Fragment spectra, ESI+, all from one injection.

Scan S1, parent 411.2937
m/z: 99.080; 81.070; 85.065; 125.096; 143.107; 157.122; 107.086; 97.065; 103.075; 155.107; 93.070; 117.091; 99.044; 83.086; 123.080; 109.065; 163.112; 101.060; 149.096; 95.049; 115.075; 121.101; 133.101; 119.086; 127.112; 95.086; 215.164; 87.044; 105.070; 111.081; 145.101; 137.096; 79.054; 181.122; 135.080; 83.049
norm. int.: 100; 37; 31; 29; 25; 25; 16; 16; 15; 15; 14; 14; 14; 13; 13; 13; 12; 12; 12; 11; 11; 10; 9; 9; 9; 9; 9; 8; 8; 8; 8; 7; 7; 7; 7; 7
ann: C6H11O+; C6H9+; C5H9O+; C8H13O+; C8H15O2+; C9H17O2+; C8H11+; C6H9O+; C5H11O2+; C9H15O2+; C7H9+; C6H13O2+; C5H7O2+; C6H11+; C8H11O+; C7H9O+; C11H15O+; C5H9O2+; C10H13O+; C6H7O+; C6H11O2+; C9H13+; C10H13+; C9H11+; C8H15O+; C7H11+; C12H23O3+; C4H7O2+; C8H9+; C7H11O+; C11H13+; C9H13O+; C6H7+; C11H17O2+; C9H11O+; C5H7O+
Annotation?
Tentative composition C20H43O8+. A better scan would help confirm this. It comes off at 233 s.

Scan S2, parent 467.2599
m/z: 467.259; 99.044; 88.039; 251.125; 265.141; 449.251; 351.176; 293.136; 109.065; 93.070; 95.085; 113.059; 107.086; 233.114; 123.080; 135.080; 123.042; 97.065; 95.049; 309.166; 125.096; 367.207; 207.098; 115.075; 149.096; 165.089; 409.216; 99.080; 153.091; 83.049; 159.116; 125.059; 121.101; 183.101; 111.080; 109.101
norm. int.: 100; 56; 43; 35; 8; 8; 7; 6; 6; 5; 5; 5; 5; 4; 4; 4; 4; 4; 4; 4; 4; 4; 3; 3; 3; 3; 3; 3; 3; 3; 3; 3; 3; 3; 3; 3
ann: C23H40NaO8+ (precursor); C5H7O2+; -; C12H20NaO4+; C13H22NaO4+; C23H38NaO7+ (loss of H2O); -; C14H22NaO5+; C7H9O+; C7H9+; C7H11+; C6H9O2+; C8H11+; C12H18NaO3+; C8H11O+; C9H11O+; C5H8NaO2+; C6H9O+; C6H7O+; -; C8H13O+; -; C10H16NaO3+; C6H11O2+; C10H13O+; C8H14NaO2+; -; C6H11O+; C9H13O2+; C5H7O+; C12H15+; C7H9O2+; C9H13+; C10H15O3+; C7H11O+; C8H13+
Identity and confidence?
Tentative composition C23H40NaO8+. A better scan would help confirm this. It comes off at 236 s.

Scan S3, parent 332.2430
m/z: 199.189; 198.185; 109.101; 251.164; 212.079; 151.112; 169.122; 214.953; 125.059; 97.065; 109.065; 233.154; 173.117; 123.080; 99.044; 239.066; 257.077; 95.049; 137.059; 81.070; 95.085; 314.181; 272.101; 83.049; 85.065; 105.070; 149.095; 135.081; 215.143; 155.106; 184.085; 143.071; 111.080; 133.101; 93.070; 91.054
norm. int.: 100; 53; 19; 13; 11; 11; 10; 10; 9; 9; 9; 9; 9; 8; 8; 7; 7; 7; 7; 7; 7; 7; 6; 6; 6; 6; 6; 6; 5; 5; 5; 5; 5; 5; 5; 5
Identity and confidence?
Tentative composition C17H34NO5+. A better scan would help confirm this. It comes off at 234 s.

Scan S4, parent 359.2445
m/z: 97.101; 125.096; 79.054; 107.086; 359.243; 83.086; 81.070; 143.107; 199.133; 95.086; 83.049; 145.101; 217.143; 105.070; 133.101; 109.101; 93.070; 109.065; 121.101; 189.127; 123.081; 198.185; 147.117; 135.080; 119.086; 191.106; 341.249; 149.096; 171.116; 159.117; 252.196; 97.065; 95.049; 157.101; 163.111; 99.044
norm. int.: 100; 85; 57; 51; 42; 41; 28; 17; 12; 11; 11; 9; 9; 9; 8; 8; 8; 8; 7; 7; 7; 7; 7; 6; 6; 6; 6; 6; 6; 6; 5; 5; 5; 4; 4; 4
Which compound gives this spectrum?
By mass alone: 171.116 C13H15+, 159.117 C12H15+, 149.096 C10H13O+, 147.117 C11H15+, 145.101 C11H13+, 143.107 C8H15O2+, 135.080 C9H11O+, 133.101 C10H13+, 125.096 C8H13O+, 123.081 C8H11O+, 121.101 C9H13+, 119.086 C9H11+, 109.101 C8H13+, 109.065 C7H9O+, 107.086 C8H11+, 105.070 C8H9+, 97.101 C7H13+, 95.086 C7H11+, 93.070 C7H9+, 83.086 C6H11+, 83.049 C5H7O+, 81.070 C6H9+, 79.054 C6H7+. Formula candidates: C20H31N4O2+ (93% of fragment height). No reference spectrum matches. It comes off at 239 s.

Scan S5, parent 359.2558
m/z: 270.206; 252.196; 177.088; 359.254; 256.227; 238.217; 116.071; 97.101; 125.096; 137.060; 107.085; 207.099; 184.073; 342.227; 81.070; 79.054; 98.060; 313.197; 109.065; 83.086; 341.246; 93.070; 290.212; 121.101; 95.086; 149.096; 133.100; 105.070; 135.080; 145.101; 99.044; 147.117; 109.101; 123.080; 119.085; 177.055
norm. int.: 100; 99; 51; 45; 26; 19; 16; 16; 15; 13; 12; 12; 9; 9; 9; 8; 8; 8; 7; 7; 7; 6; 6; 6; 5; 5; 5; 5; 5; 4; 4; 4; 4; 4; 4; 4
ann: C15H28NO3+ (loss of C3H7NO2); C15H26NO2+; -; C18H35N2O5+ (precursor); C15H30NO2+; C15H28NO+; C5H10NO2+; C7H13+; C8H13O+; C8H9O2+; C8H11+; -; -; C18H32NO5+ (loss of NH3); C6H9+; C6H7+; C5H8NO+; -; C7H9O+; C6H11+; -; C7H9+; -; C9H13+; C7H11+; C10H13O+; -; C8H9+; C9H11O+; C11H13+; C5H7O2+; -; -; -; -; -
Which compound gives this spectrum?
Tentative composition C18H35N2O5+. It comes off at 235 s.

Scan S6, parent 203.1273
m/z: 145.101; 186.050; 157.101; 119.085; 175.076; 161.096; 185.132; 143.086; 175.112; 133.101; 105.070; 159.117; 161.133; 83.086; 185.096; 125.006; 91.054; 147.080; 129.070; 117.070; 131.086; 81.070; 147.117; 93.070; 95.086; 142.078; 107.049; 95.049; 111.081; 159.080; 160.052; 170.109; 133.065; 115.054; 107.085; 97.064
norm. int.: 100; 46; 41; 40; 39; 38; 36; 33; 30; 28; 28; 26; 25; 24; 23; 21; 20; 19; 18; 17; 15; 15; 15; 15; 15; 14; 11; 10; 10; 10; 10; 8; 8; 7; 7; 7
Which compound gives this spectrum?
Tentative composition C10H19O4+. A better scan would help confirm this. It comes off at 234 s.

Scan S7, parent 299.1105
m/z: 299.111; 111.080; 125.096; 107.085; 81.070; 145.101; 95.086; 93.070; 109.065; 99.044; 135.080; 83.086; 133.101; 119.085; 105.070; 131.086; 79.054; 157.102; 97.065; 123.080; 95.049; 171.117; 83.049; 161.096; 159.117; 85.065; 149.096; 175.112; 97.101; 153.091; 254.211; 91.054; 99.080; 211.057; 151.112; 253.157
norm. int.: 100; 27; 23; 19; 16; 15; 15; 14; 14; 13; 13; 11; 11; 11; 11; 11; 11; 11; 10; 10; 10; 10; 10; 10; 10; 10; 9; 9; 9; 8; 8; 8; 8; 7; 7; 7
ann: C12H20NaO7+ (precursor); C7H11O+; C8H13O+; C8H11+; C6H9+; C11H13+; C7H11+; C7H9+; C7H9O+; C5H7O2+; C9H11O+; C6H11+; C10H13+; C9H11+; C8H9+; C10H11+; C6H7+; C12H13+; C6H9O+; C8H11O+; C6H7O+; -; C5H7O+; C11H13O+; -; C5H9O+; C10H13O+; -; C7H13+; C9H13O2+; -; C7H7+; C6H11O+; C8H12NaO5+ (loss of C4H8O2); C10H15O+; -
What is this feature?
Tentatively Triethyl citrate, CCOC(=O)CC(O)(CC(=O)OCC)C(=O)OCC (C12H20O7, [M+Na]+). It comes off at 231 s.
Structure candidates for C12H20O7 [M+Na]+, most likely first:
  Triethyl citrate, CCOC(=O)CC(O)(CC(=O)OCC)C(=O)OCC (0.50)
  CCOC(=O)C(O)C1CCC(C(O)C(=O)OCC)O1 (0.04)
  other (0.46)

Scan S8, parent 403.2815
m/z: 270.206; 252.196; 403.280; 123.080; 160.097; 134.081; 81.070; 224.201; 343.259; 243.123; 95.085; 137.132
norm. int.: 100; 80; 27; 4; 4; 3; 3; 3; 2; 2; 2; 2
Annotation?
Formula candidates: C20H39N2O6+ (100% of fragment height). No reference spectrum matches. It comes off at 232 s.

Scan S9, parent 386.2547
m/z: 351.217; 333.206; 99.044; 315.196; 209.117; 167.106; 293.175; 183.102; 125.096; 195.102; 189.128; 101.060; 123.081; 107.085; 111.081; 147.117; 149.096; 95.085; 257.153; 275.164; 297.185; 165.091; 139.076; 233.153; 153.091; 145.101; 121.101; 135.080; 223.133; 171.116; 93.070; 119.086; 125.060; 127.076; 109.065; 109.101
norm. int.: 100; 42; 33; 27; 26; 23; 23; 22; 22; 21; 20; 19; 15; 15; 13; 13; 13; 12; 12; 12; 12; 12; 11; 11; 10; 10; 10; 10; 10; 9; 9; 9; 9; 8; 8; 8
ann: C20H31O5+ (loss of H2O + NH3); C20H29O4+ (loss of 2 H2O + NH3); C5H7O2+; C20H27O3+ (loss of H9NO3); C12H17O3+; C10H15O2+; C17H25O4+ (loss of C3H11NO2); C10H15O3+; C8H13O+; C11H15O3+; C13H17O+; C5H9O2+; C8H11O+; C8H11+; C7H11O+; C11H15+; C10H13O+; C7H11+; C17H21O2+; C17H23O3+; C20H25O2+ (loss of H11NO4); C10H13O2+; C8H11O2+; -; C9H13O2+; C11H13+; C9H13+; C9H11O+; C13H19O3+; C13H15+; C7H9+; C9H11+; C7H9O2+; C7H11O2+; C7H9O+; C8H13+
What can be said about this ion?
Tentative composition C20H36NO6+. It comes off at 240 s.

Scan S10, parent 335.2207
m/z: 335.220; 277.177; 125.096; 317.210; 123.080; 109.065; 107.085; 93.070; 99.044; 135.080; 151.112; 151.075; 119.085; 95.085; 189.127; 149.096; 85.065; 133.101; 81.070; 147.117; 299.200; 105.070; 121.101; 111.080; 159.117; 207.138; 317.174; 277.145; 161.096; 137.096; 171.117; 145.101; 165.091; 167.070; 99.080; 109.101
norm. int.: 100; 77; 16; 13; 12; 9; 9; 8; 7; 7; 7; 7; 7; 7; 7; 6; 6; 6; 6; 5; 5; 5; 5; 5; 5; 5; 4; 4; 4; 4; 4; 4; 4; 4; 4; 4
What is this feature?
Tentative composition C20H31O4+. A better scan would help confirm this. It comes off at 233 s.

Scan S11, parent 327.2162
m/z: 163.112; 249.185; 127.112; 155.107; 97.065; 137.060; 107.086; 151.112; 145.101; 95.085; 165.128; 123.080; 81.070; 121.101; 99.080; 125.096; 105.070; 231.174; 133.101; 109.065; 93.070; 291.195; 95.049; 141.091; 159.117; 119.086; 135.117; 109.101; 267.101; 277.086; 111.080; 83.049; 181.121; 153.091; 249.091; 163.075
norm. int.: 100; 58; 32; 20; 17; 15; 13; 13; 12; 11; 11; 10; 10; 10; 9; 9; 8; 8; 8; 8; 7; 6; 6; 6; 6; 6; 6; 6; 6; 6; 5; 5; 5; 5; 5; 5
ann: C11H15O+; C16H25O2+ (loss of C2H6O3); C8H15O+; C9H15O2+; C6H9O+; C8H9O2+; C8H11+; C10H15O+; C11H13+; C7H11+; C11H17O+; C8H11O+; C6H9+; C9H13+; C6H11O+; C8H13O+; C8H9+; C16H23O+ (loss of C2H8O4); C10H13+; C7H9O+; C7H9+; C18H27O3+ (loss of 2 H2O); C6H7O+; C8H13O2+; C12H15+; C9H11+; C10H15+; C8H13+; -; -; C7H11O+; C5H7O+; C11H17O2+; C9H13O2+; -; C10H11O2+
Best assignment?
C18H31O5+; most likely C18H30O5 as [M+H]+. No structure assigned. It comes off at 236 s.

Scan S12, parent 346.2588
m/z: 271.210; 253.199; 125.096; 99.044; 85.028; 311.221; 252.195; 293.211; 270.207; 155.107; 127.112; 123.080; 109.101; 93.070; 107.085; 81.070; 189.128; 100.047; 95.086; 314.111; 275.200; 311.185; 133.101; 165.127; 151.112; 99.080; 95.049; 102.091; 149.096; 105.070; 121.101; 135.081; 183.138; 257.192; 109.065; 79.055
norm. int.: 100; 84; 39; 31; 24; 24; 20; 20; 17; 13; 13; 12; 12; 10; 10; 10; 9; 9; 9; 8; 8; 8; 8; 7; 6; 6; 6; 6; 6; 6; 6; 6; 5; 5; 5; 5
ann: -; -; C8H13O+; C5H7O2+; C4H5O2+; C18H31O4+ (loss of H2O + NH3); C15H26NO2+ (loss of C3H10O3); C18H29O3+ (loss of 2 H2O + NH3); C15H28NO3+ (loss of C3H8O2); C9H15O2+; C8H15O+; C8H11O+; C8H13+; C7H9+; C8H11+; C6H9+; C13H17O+; -; C7H11+; -; C18H27O2+ (loss of H9NO3); -; C10H13+; C11H17O+; C10H15O+; C6H11O+; C6H7O+; C5H12NO+; C10H13O+; C8H9+; C9H13+; C9H11O+; C11H19O2+; -; C7H9O+; C6H7+
Identity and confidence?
Tentative composition C18H36NO5+. A better scan would help confirm this. It comes off at 232 s.

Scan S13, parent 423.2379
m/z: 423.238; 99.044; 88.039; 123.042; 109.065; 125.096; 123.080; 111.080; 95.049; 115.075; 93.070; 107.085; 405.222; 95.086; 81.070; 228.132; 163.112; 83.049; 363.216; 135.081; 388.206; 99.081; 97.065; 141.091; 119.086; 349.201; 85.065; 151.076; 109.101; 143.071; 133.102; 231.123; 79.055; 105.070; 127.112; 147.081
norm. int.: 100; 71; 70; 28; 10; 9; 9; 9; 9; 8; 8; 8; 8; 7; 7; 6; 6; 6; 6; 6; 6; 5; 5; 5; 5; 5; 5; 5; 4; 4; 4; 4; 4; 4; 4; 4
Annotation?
By mass alone: 151.076 C9H11O2+, 143.071 C7H11O3+, 141.091 C8H13O2+, 135.081 C9H11O+, 133.102 C10H13+, 127.112 C8H15O+, 125.096 C8H13O+, 123.080 C8H11O+, 119.086 C9H11+, 115.075 C6H11O2+, 111.080 C7H11O+, 109.101 C8H13+, 109.065 C7H9O+, 107.085 C8H11+, 105.070 C8H9+, 99.081 C6H11O+, 99.044 C5H7O2+, 97.065 C6H9O+, 95.086 C7H11+, 95.049 C6H7O+, 93.070 C7H9+, 88.039 C3H6NO2+, 85.065 C5H9O+, 83.049 C5H7O+, 81.070 C6H9+, 79.055 C6H7+. No confident formula. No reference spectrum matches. It comes off at 234 s.

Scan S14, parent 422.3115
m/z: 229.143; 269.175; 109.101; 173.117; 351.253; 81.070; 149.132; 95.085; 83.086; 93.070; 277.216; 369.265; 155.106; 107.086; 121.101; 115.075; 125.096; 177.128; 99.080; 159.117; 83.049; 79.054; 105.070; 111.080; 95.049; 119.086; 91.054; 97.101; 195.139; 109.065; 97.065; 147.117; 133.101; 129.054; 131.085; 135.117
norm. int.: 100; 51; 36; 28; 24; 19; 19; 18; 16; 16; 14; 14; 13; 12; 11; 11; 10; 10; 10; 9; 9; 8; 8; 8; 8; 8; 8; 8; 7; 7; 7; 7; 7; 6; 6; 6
ann: C12H21O4+; -; C8H13+; C9H17O3+; C21H35O4+ (loss of H9NO3); C6H9+; C11H17+; C7H11+; C6H11+; C7H9+; C18H29O2+; C21H37O5+ (loss of 2 H2O + NH3); C9H15O2+; C8H11+; C9H13+; C6H11O2+; C8H13O+; C12H17O+; C6H11O+; C12H15+; C5H7O+; C6H7+; C8H9+; C7H11O+; C6H7O+; C9H11+; C7H7+; C7H13+; C12H19O2+; C7H9O+; C6H9O+; C11H15+; C10H13+; C6H9O3+; C10H11+; C10H15+
Annotation?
Likely the lipid MG 18:1;O3 (C21H40O7, [M+NH4]+). It comes off at 238 s.

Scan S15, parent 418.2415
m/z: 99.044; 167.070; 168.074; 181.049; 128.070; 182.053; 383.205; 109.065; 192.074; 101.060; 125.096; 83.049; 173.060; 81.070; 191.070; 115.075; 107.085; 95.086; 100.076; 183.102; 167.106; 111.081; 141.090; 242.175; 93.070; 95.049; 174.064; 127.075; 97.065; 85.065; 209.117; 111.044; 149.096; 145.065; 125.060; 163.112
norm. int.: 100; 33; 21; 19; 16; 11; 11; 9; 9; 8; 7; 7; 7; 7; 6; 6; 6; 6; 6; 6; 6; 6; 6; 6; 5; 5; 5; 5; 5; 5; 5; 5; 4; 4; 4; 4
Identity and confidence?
Losses from the precursor: H2O + NH3 to 383.205. By mass alone: 128.070 C6H10NO2+, 127.075 C7H11O2+, 125.096 C8H13O+, 115.075 C6H11O2+, 111.081 C7H11O+, 109.065 C7H9O+, 107.085 C8H11+, 101.060 C5H9O2+, 100.076 C5H10NO+, 99.044 C5H7O2+, 95.086 C7H11+, 95.049 C6H7O+, 93.070 C7H9+, 83.049 C5H7O+, 81.070 C6H9+. No confident formula. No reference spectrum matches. It comes off at 231 s.

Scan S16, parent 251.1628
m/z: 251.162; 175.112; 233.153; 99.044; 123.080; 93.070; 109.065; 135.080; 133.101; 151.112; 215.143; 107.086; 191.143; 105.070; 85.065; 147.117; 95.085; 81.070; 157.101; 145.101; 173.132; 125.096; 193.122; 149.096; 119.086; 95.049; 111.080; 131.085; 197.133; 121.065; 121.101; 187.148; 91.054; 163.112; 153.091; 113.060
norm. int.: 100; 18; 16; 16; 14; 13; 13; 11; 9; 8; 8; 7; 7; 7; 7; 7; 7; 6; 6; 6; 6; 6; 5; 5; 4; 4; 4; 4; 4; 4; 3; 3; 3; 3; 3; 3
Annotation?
Losses from the precursor: H2O to 233.153. By mass alone: 173.132 C13H17+, 163.112 C11H15O+, 153.091 C9H13O2+, 151.112 C10H15O+, 149.096 C10H13O+, 147.117 C11H15+, 145.101 C11H13+, 135.080 C9H11O+, 133.101 C10H13+, 131.085 C10H11+, 125.096 C8H13O+, 123.080 C8H11O+, 121.101 C9H13+, 121.065 C8H9O+, 119.086 C9H11+, 113.060 C6H9O2+, 111.080 C7H11O+, 109.065 C7H9O+, 107.086 C8H11+, 105.070 C8H9+, 99.044 C5H7O2+, 95.085 C7H11+, 95.049 C6H7O+, 93.070 C7H9+, 91.054 C7H7+, 85.065 C5H9O+, 81.070 C6H9+. Often a marker: 91.054 (benzyl or tropylium); isomers are possible. No confident formula. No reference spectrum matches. It comes off at 233 s.

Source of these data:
Study organism: Homo sapiens
Mass spectrometer: Q Exactive
Preparation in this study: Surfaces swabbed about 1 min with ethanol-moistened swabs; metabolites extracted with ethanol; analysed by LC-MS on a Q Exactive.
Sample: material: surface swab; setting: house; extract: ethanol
Dataset: Homechem LCMS data
